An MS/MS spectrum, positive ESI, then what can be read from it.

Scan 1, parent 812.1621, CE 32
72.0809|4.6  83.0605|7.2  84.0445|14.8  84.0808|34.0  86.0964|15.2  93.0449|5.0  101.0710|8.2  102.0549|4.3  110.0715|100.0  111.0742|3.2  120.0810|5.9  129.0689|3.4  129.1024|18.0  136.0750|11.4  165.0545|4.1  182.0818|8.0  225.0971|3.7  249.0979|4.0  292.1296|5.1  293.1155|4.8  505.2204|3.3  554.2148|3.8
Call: Low-mass fragments fit 129.1024 C6H13N2O+, 120.0810 C8H10N+, 110.0715 C5H8N3+, 101.0710 C4H9N2O+, 93.0449 C5H5N2+, 86.0964 C5H12N+, 84.0808 C5H10N+, 84.0445 C4H6NO+, 83.0605 C4H7N2+. Commonly read as 110.0715 (histidine immonium), 86.0964 (leucine or isoleucine immonium), 84.0808 (lysine or pipecolate immonium), though other structures fit. The spectrum may be mixed. tR 474 s.

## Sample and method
Species: Homo sapiens
Acquired on: Thermo Q Exactive HF-X Orbitrap
Study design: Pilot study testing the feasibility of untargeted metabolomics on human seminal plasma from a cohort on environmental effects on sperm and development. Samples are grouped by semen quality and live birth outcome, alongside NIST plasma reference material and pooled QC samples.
Birth outcome: Not-live birth
Material: seminal plasma
Clinical group: low semen quality
Sample: seminal quality: LSQ; chromatography: Reversed phase; Acquity UPLC HSS T3 C18 (100 x 2.1mm, 1.8um)
Study: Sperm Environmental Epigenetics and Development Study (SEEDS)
